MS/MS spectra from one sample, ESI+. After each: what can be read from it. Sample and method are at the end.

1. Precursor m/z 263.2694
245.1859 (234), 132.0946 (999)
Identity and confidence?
Tentative composition C14H35N2O2+. A better scan would help confirm this. Observed at 12.2 min.

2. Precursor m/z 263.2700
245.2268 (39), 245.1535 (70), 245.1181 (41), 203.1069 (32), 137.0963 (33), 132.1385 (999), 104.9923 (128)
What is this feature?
Tentative composition C14H35N2O2+. (p = 0.74). Observed at 10.7 min.
Assigned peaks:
132.1385: C7H18NO+ (loss of C7H17NO)

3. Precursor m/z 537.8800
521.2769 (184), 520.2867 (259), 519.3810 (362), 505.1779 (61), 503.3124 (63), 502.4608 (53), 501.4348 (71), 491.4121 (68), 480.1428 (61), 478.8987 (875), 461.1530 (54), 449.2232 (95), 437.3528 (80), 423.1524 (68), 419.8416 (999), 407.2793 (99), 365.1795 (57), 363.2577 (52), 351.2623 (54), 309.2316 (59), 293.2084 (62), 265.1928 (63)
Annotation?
Likely inorganic or metal-containing ion. A better scan would help confirm this. (p = 0.78). Observed at 10.6 min.

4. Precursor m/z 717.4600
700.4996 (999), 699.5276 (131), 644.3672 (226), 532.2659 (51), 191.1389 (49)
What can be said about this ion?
Tentative composition C42H61N4O6+. A better scan would help confirm this. Some main peaks are unassigned, so the spectrum may be mixed. Observed at 10.9 min.

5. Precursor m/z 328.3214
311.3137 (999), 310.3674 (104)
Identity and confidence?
Tentative composition C20H42NO2+. Some main peaks are unassigned, so the spectrum may be mixed. Observed at 11.0 min.

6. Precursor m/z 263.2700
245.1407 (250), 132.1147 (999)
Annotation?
Tentative composition C14H35N2O2+. A better scan would help confirm this. (p = 0.73). Observed at 11.2 min.

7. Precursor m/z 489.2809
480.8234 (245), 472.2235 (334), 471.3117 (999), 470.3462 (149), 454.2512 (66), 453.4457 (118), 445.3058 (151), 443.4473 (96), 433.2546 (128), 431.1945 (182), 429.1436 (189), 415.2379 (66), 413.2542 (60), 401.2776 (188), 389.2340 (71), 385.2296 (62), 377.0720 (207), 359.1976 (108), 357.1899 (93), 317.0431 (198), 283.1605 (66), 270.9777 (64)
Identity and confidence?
Tentative composition C26H42NaO7+. A better scan would help confirm this. Observed at 11.3 min.

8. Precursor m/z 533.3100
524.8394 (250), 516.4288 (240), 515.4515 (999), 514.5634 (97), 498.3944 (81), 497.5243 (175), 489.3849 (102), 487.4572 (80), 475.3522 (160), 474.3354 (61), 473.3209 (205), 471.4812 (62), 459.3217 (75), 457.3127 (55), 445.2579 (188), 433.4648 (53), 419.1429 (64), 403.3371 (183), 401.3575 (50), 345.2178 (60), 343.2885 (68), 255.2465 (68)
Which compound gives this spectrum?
Tentative composition C28H46NaO8+. A better scan would help confirm this. Observed at 11.3 min.

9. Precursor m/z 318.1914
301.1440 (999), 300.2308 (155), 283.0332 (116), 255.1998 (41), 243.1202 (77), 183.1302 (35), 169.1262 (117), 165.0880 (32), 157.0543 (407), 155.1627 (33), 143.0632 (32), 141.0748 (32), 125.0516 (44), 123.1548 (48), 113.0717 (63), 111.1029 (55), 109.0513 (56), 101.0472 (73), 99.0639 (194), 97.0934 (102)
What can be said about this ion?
The ion is C15H28NO6+. A better scan would help confirm this. Some main peaks are unassigned, so the spectrum may be mixed. Observed at 10.5 min.

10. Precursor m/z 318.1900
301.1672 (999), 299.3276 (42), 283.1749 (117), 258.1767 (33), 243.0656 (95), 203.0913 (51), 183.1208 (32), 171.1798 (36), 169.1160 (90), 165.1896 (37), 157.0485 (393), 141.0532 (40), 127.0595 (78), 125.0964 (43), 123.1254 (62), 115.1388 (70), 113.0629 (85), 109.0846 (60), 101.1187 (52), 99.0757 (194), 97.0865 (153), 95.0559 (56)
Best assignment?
The ion is C15H28NO6+. A better scan would help confirm this. Observed at 10.9 min.

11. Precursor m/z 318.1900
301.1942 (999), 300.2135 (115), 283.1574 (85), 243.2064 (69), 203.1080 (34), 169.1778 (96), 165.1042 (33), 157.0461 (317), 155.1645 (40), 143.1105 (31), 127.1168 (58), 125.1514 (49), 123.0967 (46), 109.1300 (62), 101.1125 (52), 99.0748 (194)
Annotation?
The ion is C15H28NO6+. A better scan would help confirm this. Some main peaks are unassigned, so the spectrum may be mixed. Observed at 11.7 min.

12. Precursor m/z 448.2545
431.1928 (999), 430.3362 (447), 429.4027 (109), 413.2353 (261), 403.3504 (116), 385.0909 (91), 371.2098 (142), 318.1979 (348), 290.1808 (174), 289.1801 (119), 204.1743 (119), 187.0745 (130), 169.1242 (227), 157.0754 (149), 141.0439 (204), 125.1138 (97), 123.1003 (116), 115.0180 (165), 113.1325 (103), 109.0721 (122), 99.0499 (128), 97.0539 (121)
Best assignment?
Low-mass fragments fit 113.1325 C8H17+. No formula scored well. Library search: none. Observed at 10.9 min.

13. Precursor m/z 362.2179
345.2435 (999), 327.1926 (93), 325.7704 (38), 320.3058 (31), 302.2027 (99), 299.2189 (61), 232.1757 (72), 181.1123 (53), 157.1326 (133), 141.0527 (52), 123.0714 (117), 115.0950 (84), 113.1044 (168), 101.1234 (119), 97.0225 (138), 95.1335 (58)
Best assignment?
The ion is C17H32NO7+. A better scan would help confirm this. Observed at 11.8 min.

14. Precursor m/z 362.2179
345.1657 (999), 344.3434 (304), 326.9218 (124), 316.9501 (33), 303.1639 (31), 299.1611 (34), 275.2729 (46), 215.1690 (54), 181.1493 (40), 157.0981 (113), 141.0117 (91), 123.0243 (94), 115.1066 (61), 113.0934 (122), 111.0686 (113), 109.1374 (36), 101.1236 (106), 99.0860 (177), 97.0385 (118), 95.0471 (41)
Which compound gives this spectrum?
The ion is C17H32NO7+. A better scan would help confirm this. Observed at 11.5 min.

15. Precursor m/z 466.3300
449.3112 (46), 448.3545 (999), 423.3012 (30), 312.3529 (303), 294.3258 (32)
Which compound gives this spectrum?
The ion is C23H49NO6P+. A better scan would help confirm this. Some main peaks are unassigned, so the spectrum may be mixed. Observed at 10.3 min.

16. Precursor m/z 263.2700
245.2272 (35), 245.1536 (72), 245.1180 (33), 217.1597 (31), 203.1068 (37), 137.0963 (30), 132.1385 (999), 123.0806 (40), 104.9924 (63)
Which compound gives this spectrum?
Tentative composition C14H35N2O2+. (p = 0.74). Observed at 11.6 min.
Assigned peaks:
132.1385: C7H18NO+ (loss of C7H17NO)

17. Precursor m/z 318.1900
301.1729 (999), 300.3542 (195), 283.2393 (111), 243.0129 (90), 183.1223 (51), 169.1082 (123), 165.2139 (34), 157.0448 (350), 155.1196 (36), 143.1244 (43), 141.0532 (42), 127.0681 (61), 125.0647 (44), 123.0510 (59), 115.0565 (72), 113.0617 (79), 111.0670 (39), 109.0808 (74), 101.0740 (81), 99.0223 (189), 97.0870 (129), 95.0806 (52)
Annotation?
The ion is C15H28NO6+. A better scan would help confirm this. Some main peaks are unassigned, so the spectrum may be mixed. Observed at 11.3 min.

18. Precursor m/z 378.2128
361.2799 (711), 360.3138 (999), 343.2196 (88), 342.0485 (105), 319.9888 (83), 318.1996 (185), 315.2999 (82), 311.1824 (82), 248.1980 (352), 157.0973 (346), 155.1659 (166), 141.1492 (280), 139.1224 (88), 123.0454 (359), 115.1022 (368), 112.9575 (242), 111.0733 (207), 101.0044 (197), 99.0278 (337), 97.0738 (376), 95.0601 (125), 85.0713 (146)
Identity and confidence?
Low-mass fragments fit 157.0973 C7H13N2O2+, 95.0601 C5H7N2+. No formula scored well. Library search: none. Observed at 11.8 min.

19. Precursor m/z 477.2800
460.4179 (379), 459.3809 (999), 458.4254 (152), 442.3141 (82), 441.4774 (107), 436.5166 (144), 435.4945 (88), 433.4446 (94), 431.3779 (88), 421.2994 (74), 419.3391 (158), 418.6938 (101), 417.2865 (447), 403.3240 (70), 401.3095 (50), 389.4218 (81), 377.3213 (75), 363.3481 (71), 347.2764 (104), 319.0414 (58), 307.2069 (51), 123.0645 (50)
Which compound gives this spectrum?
Tentative composition C25H42NaO7+. A better scan would help confirm this. Observed at 11.4 min.

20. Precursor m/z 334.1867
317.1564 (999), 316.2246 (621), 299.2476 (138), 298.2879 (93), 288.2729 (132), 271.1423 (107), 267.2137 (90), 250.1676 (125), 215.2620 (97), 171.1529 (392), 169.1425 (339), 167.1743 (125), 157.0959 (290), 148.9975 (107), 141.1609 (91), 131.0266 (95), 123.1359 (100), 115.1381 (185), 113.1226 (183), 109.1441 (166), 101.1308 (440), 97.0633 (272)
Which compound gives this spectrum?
Tentative composition C15H28NO7+. A better scan would help confirm this. Observed at 12.0 min.

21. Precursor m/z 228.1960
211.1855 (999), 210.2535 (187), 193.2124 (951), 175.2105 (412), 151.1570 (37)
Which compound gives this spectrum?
Tentative composition C13H26NO2+. A better scan would help confirm this. Some main peaks are unassigned, so the spectrum may be mixed. Observed at 10.4 min.

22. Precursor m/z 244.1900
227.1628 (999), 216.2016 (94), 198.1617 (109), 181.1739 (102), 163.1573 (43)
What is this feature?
Tentative composition C13H26NO3+. A better scan would help confirm this. Observed at 10.5 min.

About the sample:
Source: Homo sapiens
Instrument: LTQ Velos ETD
Study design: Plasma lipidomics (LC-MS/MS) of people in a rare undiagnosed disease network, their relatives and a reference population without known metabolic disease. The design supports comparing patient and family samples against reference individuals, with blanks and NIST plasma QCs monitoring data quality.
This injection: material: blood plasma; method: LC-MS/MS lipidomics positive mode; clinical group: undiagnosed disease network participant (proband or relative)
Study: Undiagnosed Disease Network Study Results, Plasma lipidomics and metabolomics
